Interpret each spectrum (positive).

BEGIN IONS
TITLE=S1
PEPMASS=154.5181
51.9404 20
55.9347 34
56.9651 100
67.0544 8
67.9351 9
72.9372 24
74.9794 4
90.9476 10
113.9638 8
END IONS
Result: Reads as inorganic or metal-containing ion. Estimated probability 0.80. RT = 1.7 min

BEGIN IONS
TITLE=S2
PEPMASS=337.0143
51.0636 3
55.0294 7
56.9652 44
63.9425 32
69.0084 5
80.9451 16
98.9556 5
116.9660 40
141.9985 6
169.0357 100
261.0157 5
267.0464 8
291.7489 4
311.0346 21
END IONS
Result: Small ions: 69.0084 C2HN2O+, 55.0294 C2H3N2+. RT = 1.6 min

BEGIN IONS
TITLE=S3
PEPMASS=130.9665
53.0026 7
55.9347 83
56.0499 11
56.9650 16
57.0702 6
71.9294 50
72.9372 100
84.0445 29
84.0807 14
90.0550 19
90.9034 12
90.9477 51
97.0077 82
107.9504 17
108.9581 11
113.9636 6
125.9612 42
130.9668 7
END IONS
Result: Reads as inorganic or metal-containing ion. Estimated probability 0.80. RT = 1.8 min

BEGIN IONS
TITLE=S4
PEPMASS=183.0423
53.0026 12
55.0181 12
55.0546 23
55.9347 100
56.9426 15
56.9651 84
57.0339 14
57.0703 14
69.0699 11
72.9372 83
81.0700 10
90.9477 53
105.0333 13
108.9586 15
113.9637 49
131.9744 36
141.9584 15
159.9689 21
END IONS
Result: Likely iron adduct ion: FeC3H15N2O3+. Estimated probability 0.77. RT = 1.8 min

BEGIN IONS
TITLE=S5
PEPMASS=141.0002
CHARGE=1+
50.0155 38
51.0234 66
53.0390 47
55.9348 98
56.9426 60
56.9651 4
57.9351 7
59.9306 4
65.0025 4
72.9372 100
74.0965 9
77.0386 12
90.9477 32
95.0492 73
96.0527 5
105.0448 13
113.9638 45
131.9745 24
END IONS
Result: The ion is C6H5O2S+. Much of the strong signal is not assigned to this ion. RT = 1.8 min

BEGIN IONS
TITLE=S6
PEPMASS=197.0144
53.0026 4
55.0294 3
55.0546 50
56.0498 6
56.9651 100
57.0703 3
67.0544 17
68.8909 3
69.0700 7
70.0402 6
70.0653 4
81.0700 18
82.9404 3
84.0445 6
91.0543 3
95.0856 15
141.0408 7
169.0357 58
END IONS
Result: Unknown. RT = 1.6 min

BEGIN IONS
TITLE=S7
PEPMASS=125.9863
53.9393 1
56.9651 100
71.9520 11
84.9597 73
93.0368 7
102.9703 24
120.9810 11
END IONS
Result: Reads as inorganic or metal-containing ion. Estimated probability 0.80. RT = 1.8 min

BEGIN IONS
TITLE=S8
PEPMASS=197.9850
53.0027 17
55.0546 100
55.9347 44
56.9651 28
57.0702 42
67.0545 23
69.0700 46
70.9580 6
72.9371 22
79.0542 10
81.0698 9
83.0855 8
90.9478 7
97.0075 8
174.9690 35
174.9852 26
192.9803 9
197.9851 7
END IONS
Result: Precursor loses C2H8NO4P to 56.9651. RT = 1.8 min

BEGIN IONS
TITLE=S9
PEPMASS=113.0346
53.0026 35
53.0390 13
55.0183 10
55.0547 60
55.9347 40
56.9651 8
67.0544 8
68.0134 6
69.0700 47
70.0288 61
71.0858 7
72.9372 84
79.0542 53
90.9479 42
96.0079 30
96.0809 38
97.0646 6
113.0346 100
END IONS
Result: The ion is C4H5N2O2+. Much of the strong signal is not assigned to this ion. RT = 1.7 min

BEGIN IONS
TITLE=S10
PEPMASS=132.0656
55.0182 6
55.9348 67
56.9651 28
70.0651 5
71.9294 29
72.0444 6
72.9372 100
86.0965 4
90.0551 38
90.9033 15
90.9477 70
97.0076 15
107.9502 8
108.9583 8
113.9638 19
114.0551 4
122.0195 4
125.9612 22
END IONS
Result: Likely formula C5H9NO3 ([M+H]+, ion C5H10NO3+). Much of the strong signal is not assigned to this ion. RT = 1.8 min

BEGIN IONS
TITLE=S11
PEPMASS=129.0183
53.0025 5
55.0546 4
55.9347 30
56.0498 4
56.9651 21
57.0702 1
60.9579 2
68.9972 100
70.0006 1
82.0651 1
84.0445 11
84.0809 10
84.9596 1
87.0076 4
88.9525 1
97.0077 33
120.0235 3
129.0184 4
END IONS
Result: Precursor loses C2H4O2 to 68.9972. RT = 1.7 min

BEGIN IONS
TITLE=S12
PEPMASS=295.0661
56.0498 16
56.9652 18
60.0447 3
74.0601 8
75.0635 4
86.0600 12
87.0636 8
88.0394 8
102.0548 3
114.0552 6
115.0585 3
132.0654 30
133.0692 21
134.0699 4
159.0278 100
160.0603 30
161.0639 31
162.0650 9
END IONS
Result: Ion formula probably C10H8N8NaO2+. RT = 1.7 min

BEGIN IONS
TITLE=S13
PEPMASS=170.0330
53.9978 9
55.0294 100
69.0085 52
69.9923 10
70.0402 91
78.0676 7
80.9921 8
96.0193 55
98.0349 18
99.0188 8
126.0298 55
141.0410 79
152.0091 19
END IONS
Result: Small ions: 99.0188 C3H3N2O2+, 96.0193 C3H2N3O+, 70.0402 C2H4N3+, 69.0085 C2HN2O+, 55.0294 C2H3N2+. RT = 1.6 min

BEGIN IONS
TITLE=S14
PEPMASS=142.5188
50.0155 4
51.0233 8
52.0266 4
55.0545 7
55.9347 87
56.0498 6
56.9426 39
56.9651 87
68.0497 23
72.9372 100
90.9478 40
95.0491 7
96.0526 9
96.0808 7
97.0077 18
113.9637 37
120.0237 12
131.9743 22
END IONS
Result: No confident match or formula. RT = 1.7 min

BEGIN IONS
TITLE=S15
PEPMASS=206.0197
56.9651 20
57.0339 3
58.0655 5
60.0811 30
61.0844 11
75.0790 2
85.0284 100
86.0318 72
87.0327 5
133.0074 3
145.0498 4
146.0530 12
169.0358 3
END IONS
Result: Small ions: 85.0284 C4H5O2+, 58.0655 C3H8N+. Often a marker: 85.0284 (the acylcarnitine marker); isomers are possible. RT = 1.6 min

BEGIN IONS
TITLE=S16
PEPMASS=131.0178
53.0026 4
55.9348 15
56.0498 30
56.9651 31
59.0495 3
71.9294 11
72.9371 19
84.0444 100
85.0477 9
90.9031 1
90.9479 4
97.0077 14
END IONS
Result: Unknown. RT = 1.7 min

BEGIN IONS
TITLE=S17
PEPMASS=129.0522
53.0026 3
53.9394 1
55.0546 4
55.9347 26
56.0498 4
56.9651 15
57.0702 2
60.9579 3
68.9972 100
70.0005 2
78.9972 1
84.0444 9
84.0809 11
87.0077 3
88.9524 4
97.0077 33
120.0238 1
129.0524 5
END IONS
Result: Small ions: 84.0444 C4H6NO+. RT = 1.7 min

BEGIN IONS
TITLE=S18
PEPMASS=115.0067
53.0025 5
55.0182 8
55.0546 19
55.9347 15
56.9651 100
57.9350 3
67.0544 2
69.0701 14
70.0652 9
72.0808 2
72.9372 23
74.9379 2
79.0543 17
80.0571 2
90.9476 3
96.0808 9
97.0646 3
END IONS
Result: Unassigned. RT = 1.7 min

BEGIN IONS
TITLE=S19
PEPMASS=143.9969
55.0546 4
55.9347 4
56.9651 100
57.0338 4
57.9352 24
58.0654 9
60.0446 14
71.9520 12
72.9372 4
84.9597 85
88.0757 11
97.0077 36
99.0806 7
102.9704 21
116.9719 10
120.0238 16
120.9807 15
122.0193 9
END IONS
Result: Unknown. RT = 1.8 min

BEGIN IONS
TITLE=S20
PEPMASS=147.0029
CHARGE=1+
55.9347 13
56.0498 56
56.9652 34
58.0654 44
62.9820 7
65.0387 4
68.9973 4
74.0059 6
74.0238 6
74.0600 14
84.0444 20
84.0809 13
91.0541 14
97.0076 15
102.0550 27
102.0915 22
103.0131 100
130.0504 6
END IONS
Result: Precursor loses CO2 to 103.0131. RT = 1.7 min

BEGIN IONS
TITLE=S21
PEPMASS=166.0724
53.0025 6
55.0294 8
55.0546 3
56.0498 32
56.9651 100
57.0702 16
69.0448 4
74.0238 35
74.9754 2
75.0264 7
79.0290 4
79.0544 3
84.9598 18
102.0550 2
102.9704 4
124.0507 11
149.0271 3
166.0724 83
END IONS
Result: Ion formula probably C6H8N5O+. This spectrum alone may not be enough to confirm it. RT = 1.7 min

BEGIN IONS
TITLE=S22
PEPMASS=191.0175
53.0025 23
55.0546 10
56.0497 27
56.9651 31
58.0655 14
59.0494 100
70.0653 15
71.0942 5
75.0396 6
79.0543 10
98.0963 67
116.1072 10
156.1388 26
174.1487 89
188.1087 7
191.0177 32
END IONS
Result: The ion is C5H4N4NaO3+. This ion alone may not settle the call. Much of the strong signal is not assigned to this ion. RT = 1.6 min

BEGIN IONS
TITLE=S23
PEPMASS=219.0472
50.0155 27 C4H2+•
51.0233 48 C4H3+
53.0026 2
53.0390 41 C4H5+
55.9347 3
56.9651 100
70.0653 3
77.0387 3
84.0442 3
95.0492 53 C6H7O+
96.0526 3
105.0448 9
119.0015 2
141.0007 19 C6H5O2S+ (C6H6 lost)
165.0071 2
191.0224 3
202.0530 7
219.0476 31 precursor
END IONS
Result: The ion is C12H11O2S+. Class: Benzene and substituted derivatives. Estimated probability 1.00. RT = 1.6 min

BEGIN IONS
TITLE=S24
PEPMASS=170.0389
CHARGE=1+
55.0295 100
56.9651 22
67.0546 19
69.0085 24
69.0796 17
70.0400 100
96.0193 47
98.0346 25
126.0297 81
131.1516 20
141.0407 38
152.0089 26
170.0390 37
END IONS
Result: [M+H]+ of C5H4N4O3, probably Uric acid, O=c1[nH]c(=O)c2[nH]c(O)nc2[nH]1. The selected precursor is its M+1 isotope peak. Estimated probability 0.81. RT = 1.7 min

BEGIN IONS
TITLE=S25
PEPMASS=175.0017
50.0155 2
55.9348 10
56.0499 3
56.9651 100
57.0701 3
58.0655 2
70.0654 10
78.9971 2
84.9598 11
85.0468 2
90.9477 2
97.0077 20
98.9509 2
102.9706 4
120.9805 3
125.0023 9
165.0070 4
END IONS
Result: Ion formula probably C5H4KN4O+. This ion alone may not settle the call. Much of the strong signal is not assigned to this ion. RT = 1.7 min

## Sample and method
Organism or sample type: Homo sapiens
Mass spectrometer: Q Exactive
Material: plasma
Clinical group: first episode psychosis
Title: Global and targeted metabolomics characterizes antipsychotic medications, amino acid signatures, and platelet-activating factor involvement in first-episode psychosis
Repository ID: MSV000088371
